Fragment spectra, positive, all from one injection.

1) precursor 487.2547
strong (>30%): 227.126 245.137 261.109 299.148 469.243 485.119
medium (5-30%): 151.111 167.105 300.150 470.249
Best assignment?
Precursor loses H2O to 469.243. Elutes at 280 s.

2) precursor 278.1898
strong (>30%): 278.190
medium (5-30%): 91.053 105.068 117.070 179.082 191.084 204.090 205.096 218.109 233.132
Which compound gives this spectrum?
Composition C20H24N+; not identified further. Elutes at 281 s.

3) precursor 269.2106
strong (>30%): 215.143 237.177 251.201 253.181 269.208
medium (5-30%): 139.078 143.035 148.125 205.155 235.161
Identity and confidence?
Unassigned. Elutes at 281 s.

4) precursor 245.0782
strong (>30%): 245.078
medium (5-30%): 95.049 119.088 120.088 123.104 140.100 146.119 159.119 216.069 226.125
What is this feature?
Ion formula probably C12H14NaO4+. A better scan would help confirm this. Elutes at 283 s.

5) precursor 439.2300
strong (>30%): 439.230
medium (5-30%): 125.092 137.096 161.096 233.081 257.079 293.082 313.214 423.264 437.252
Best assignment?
Ion formula probably C21H36NaO8+. Another ion of the same compound would help confirm this. Elutes at 285 s.

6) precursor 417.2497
strong (>30%): 227.128 [C12H19O4+ (loss of C9H18O4)] 399.238 [C21H35O7+ (loss of H2O)] 417.252
medium (5-30%): 109.099 125.095 [C8H13O+] 171.099 228.135 229.143 [C12H21O4+ (loss of C9H16O4)] 245.138 [C12H21O5+ (loss of C9H16O3)] 400.245 [C21H36O7+•]
What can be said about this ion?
Ion formula probably C21H37O8+. Elutes at 286 s.

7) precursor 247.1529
strong (>30%): 89.022 145.086 [C7H13O3+ (loss of C5H10O2)] 201.147 [C11H21O3+ (loss of CH2O2)]
medium (5-30%): 103.037 117.016 146.088 155.110 159.134 163.091 191.093
Best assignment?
Composition C12H23O5+; not identified further. A better scan would help confirm this. Elutes at 289 s.
Ranked candidates for C12H22O5 [M+H]+: butyl 2-(2-butoxy-2-oxoethoxy)acetate, CCCCOC(=O)COCC(=O)OCCCC 16% | dibutyl (s)-malate, CCCCOC(=O)CC(O)C(=O)OCCCC 4% | something else 80%

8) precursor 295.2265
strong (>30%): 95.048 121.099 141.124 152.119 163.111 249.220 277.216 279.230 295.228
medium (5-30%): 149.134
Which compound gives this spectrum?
Formula candidates: C18H31O3+, score 0.92. If C18H31O3+: assigned ions: 277.216 C18H29O2+, 249.220 C17H29O+, 163.111 C11H15O+, 95.048 C6H7O+. Precursor loses CH2O2 to 249.220. Elutes at 289 s.

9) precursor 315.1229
strong (>30%): 149.059 [C9H9O2+ (loss of C9H10O3)]
medium (5-30%): 105.032 150.063 279.233
weak (<5%): 175.147 278.219 279.192 280.264 297.179 297.248
What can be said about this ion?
[M+H]+ of C18H18O5; best candidate, uncertain: Diethylene glycol dibenzoate, O=C(OCCOCCOC(=O)c1ccccc1)c1ccccc1. A better scan would help confirm this. Elutes at 296 s.
Ranked candidates for C18H18O5 [M+H]+: Diethylene glycol dibenzoate, O=C(OCCOCCOC(=O)c1ccccc1)c1ccccc1 50% | something else 50%

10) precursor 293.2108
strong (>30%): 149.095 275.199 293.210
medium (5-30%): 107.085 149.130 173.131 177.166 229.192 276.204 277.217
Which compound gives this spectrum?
Composition C18H29O3+; not identified further. Elutes at 297 s.

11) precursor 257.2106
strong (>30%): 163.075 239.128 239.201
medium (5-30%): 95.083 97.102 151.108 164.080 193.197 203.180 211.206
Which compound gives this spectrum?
Ion formula probably C15H29O3+. Some main peaks are unassigned, so the spectrum may be mixed. Elutes at 298 s.

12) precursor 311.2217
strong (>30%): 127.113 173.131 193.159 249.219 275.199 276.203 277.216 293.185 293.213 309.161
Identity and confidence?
Ion formula probably C18H31O4+. Some main peaks are unassigned, so the spectrum may be mixed. Elutes at 307 s.

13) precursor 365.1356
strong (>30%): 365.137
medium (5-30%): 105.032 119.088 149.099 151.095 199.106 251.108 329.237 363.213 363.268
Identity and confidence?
Composition C20H22NaO5+; not identified further. Another ion of the same compound would help confirm this. Elutes at 308 s.

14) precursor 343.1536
strong (>30%): 105.032 163.075 [C10H11O2+ (loss of C10H12O3)]
medium (5-30%): 164.078 164.102 167.100 176.196 223.130 291.193 309.207 341.261
Best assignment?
[M+H]+ of C20H22O5; probably Di(propylene glycol) dibenzoate, CC(COCC(C)OC(=O)c1ccccc1)OC(=O)c1ccccc1 or a near isomer. Elutes at 308 s.
Ranked candidates for C20H22O5 [M+H]+: Di(propylene glycol) dibenzoate, CC(COCC(C)OC(=O)c1ccccc1)OC(=O)c1ccccc1 43% | 2-(2-benzoyloxypropoxy)propyl benzoate, CC(COC(=O)c1ccccc1)OCC(C)OC(=O)c1ccccc1 5% | 3-(3-benzoyloxypropoxy)propyl benzoate, O=C(OCCCOCCCOC(=O)c1ccccc1)c1ccccc1 5% | something else 47%

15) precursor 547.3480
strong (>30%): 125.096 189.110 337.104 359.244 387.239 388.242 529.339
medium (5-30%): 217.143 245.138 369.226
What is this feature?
Ion formula probably C28H51O10+. Elutes at 309 s.

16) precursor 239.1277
strong (>30%): 105.033 [C7H5O+ (loss of C6H14O3)] 163.075 [C10H11O2+ (loss of C3H8O2)]
medium (5-30%): 99.080 [C6H11O+ (loss of C7H8O3)] 117.089 164.076 195.051
weak (<5%): 97.100 [C7H13+ (loss of C6H6O4)] 98.918 99.923 106.037
Identity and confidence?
C13H19O4+; most likely C13H18O4 as [M+H]+. No structure assigned. A better scan would help confirm this. Elutes at 315 s.
Ranked candidates for C13H18O4 [M+H]+: 1-(2-hydroxypropoxy)propan-2-yl benzoate, CC(O)COCC(C)OC(=O)c1ccccc1 30% | 1-(1-hydroxypropan-2-yloxy)propan-2-yl benzoate, CC(CO)OCC(C)OC(=O)c1ccccc1 8% | something else 62%

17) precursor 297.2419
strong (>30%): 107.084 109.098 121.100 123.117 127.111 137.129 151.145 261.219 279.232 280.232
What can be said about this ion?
Composition C18H33O3+; not identified further. Some main peaks are unassigned, so the spectrum may be mixed. Elutes at 315 s.

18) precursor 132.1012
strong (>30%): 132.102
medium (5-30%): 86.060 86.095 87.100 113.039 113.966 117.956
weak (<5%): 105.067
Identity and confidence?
Composition C6H14NO2+; not identified further. A better scan would help confirm this. Elutes at 315 s.

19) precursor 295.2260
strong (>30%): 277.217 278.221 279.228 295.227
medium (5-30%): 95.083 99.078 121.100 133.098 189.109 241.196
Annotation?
Composition C18H31O3+; not identified further. Some main peaks are unassigned, so the spectrum may be mixed. Elutes at 320 s.

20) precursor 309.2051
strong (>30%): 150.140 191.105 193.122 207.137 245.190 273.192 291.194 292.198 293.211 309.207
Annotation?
Composition C18H29O4+; not identified further. A better scan would help confirm this. Elutes at 322 s.

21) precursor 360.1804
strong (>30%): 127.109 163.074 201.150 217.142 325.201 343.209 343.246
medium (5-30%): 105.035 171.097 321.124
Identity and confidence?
Ion formula probably C20H26NO5+. Some main peaks are unassigned, so the spectrum may be mixed. Elutes at 326 s.

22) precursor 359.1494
strong (>30%): 149.059 [C9H9O2+]
medium (5-30%): 105.031 150.062 163.075 [C10H11O2+ (loss of C10H12O4)]
weak (<5%): 343.243
Best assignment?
[M+H]+ of C20H22O6, probably Triethylene glycol dibenzoate, O=C(OCCOCCOCCOC(=O)c1ccccc1)c1ccccc1. A better scan would help confirm this. Elutes at 332 s.
Ranked candidates for C20H22O6 [M+H]+: Triethylene glycol dibenzoate, O=C(OCCOCCOCCOC(=O)c1ccccc1)c1ccccc1 74% | something else 26%

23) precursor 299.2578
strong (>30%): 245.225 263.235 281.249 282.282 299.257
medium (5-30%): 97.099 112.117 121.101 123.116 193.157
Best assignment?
Composition C18H35O3+; not identified further. Some main peaks are unassigned, so the spectrum may be mixed. Elutes at 333 s.

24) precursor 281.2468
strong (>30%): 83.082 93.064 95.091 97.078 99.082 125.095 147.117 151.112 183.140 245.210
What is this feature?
Composition C18H33O2+; not identified further. A better scan would help confirm this. Some main peaks are unassigned, so the spectrum may be mixed. Elutes at 336 s.

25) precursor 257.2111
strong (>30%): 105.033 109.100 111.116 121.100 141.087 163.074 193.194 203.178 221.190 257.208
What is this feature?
Composition C15H29O3+; not identified further. Some main peaks are unassigned, so the spectrum may be mixed. Elutes at 341 s.

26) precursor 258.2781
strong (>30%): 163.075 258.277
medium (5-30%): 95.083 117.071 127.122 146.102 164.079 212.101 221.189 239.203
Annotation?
Ion formula probably C16H36NO+. A better scan would help confirm this. Some main peaks are unassigned, so the spectrum may be mixed. Elutes at 345 s.

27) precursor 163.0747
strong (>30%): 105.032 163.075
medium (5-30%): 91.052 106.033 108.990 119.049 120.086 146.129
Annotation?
Ion formula probably C10H11O2+. A better scan would help confirm this. Elutes at 346 s.

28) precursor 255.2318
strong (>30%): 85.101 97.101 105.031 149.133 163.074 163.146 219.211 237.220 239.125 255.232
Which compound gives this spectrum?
Composition C16H31O2+; not identified further. Some main peaks are unassigned, so the spectrum may be mixed. Elutes at 350 s.

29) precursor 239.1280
strong (>30%): 105.033 [C7H5O+ (loss of C6H14O3)] 163.074 [C10H11O2+ (loss of C3H8O2)]
medium (5-30%): 97.067 107.083 117.087 133.085 [C6H13O3+ (loss of C7H6O)] 133.101 [C10H13+ (loss of C3H6O4)] 149.060 163.111 [C11H15O+ (loss of C2H4O3)] 221.186
What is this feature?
C13H19O4+; most likely C13H18O4 as [M+H]+. No structure assigned. Elutes at 350 s.
Ranked candidates for C13H18O4 [M+H]+: 1-(2-hydroxypropoxy)propan-2-yl benzoate, CC(O)COCC(C)OC(=O)c1ccccc1 38% | 1-(1-hydroxypropan-2-yloxy)propan-2-yl benzoate, CC(CO)OCC(C)OC(=O)c1ccccc1 11% | something else 51%

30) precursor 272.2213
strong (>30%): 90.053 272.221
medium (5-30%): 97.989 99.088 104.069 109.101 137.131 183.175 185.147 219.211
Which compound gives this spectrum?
C15H30NO3+; most likely C15H29NO3 as [M+H]+. No structure assigned. Elutes at 350 s.

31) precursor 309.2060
strong (>30%): 165.090 [C10H13O2+ (loss of C8H16O2)] 193.122 [C12H17O2+ (loss of C6H12O2)] 291.195 [C18H27O3+ (loss of H2O)] 292.197
medium (5-30%): 179.105 180.109 245.190 [C17H25O+ (loss of CH2O2 + H2O)] 263.200 [C17H27O2+ (loss of CH2O2)] 293.210 309.207 [precursor]
What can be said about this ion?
A weak lead: FA 18:4;O2, C18H28O4, [M+H]+. Elutes at 354 s.

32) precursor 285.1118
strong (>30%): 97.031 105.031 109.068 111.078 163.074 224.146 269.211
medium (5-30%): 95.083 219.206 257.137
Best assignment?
C17H17O4+; most likely C17H16O4 as [M+H]+. No structure assigned. Some main peaks are unassigned, so the spectrum may be mixed. Elutes at 355 s.

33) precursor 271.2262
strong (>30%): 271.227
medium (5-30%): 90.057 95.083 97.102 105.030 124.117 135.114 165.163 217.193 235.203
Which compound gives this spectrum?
Ion formula probably C16H31O3+. Elutes at 355 s.

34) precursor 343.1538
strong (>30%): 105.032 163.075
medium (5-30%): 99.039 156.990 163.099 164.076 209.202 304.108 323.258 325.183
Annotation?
Tentatively Di(propylene glycol) dibenzoate, CC(COCC(C)OC(=O)c1ccccc1)OC(=O)c1ccccc1 or a related isomer (C20H22O5, [M+H]+). Elutes at 355 s.

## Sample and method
Source: Homo sapiens
MS platform: maXis
Preparation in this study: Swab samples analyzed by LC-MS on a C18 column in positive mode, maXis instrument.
Material: skin swab, navel
Method: C18 column, positive mode, maXis
Data set: Surferbiome London
